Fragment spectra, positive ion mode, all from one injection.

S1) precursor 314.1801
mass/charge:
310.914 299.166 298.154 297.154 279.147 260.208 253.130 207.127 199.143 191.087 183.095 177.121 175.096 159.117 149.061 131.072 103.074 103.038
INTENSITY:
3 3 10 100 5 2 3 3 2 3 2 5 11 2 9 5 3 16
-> Neutral losses: NH3 to 297.154. Ion C12H28NO8+, likely [M+NH4]+ of C12H24O8; structure open. A better scan would help confirm this. Retention 129 s.

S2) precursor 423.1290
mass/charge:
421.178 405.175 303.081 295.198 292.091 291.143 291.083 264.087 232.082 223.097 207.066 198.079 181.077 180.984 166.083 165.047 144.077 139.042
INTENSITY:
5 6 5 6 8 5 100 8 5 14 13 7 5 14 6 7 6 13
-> Peaks explained: 223.097 C12H15O4+, 207.066 C11H11O4+. Ion C20H23O10+, likely [M+H]+ of C20H22O10; structure open. Much of the strong signal is not assigned to this ion. Retention 121 s.

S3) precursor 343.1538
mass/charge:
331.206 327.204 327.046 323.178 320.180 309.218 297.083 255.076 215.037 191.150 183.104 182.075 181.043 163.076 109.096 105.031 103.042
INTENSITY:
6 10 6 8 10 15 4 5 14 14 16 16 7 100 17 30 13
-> Likely Di(propylene glycol) dibenzoate, CC(COCC(C)OC(=O)c1ccccc1)OC(=O)c1ccccc1 (C20H22O5, [M+H]+). Much of the strong signal is not assigned to this ion. Retention 69 s.

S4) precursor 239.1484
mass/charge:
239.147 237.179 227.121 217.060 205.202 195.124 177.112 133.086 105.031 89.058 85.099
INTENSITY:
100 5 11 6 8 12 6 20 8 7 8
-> Composition C10H23O6+; not identified further. A better scan would help confirm this. Retention 107 s.

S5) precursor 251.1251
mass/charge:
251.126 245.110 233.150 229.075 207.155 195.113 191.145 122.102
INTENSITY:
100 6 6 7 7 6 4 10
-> Tentative composition C12H20NaO4+. A better scan would help confirm this. Retention 142 s.

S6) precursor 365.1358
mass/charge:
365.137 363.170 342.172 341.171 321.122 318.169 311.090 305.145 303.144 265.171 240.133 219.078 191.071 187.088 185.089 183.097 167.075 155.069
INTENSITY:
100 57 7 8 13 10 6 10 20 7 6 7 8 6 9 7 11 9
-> Neutral losses: C6H10O4 to 219.078. Tentative composition C20H22NaO5+. Another ion of the same compound would help confirm this. Much of the strong signal is not assigned to this ion. Retention 110 s.

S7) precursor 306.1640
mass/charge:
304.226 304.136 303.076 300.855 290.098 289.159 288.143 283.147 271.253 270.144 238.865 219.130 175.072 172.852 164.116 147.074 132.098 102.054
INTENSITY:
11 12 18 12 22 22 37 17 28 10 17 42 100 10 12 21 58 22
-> Neutral losses: 2 H2O to 270.144. Tentative composition C12H24N3O6+. A better scan would help confirm this. Retention 53 s.

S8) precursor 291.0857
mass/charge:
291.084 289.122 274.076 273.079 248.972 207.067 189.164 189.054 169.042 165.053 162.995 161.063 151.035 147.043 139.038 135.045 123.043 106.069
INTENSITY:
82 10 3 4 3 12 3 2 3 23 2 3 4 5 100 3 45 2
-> Composition C15H15O6+; not identified further. Likely class: Flavonoids. A better scan would help confirm this. Retention 124 s.

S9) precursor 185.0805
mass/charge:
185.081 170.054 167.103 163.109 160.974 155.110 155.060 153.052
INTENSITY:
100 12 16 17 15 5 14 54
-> Composition C9H13O4+; not identified further. A better scan would help confirm this. Retention 133 s.

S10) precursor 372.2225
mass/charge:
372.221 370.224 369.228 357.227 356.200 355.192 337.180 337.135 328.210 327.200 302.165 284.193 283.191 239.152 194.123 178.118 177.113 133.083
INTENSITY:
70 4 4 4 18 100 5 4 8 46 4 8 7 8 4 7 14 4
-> Neutral losses: CH3NO to 327.200. Ranked ion formulas (unconfirmed): C19H34NO4S+, score 0.09. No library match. Retention 158 s.

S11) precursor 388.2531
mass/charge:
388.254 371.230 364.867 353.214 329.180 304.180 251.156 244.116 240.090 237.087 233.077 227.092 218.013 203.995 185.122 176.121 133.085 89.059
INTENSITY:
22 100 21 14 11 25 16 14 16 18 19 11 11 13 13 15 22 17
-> Neutral losses: H2O + NH3 to 353.214, C3H9N to 329.180. Composition C16H38NO9+; not identified further. A better scan would help confirm this. Retention 110 s.

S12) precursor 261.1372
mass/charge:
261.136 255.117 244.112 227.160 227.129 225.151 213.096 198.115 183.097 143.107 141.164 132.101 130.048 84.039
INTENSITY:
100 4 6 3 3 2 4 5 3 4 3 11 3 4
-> Neutral losses: NH3 to 244.112. By mass alone: 141.164 C10H21+. No formula scored well. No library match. Retention 88 s.

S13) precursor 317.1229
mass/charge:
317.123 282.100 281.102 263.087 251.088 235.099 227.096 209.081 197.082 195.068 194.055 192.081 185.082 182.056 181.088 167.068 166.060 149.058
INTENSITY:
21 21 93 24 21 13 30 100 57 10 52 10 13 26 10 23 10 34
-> Neutral losses: 2 H2O to 281.102, C5H8O4 to 185.082. Tentative composition C14H21O8+. A better scan would help confirm this. Retention 137 s.

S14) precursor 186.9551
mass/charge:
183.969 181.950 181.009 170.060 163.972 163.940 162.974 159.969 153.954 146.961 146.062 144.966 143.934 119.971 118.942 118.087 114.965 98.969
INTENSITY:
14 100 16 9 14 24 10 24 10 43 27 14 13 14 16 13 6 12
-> Reads as inorganic or metal-containing ion. A better scan would help confirm this. Retention 46 s.

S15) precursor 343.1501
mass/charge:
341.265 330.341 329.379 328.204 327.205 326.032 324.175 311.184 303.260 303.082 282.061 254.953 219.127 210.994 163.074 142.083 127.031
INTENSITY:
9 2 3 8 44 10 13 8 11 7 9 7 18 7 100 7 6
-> Tentatively Di(propylene glycol) dibenzoate, CC(COCC(C)OC(=O)c1ccccc1)OC(=O)c1ccccc1 (C20H22O5, [M+H]+). A better scan would help confirm this. Retention 102 s.
Ranked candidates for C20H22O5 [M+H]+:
- Di(propylene glycol) dibenzoate, CC(COCC(C)OC(=O)c1ccccc1)OC(=O)c1ccccc1: 0.52
- 2-(2-benzoyloxypropoxy)propyl benzoate, CC(COC(=O)c1ccccc1)OCC(C)OC(=O)c1ccccc1: 0.07
- 3-(3-benzoyloxypropoxy)propyl benzoate, O=C(OCCCOCCCOC(=O)c1ccccc1)c1ccccc1: 0.05
- other: 0.36

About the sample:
Source: Homo sapiens
MS platform: maXis
Preparation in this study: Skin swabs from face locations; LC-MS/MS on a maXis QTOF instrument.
Sample metadata: material: facial skin swab; time: day 1, 8 hours after first use; treatment: Colgate facial cleanser
Dataset: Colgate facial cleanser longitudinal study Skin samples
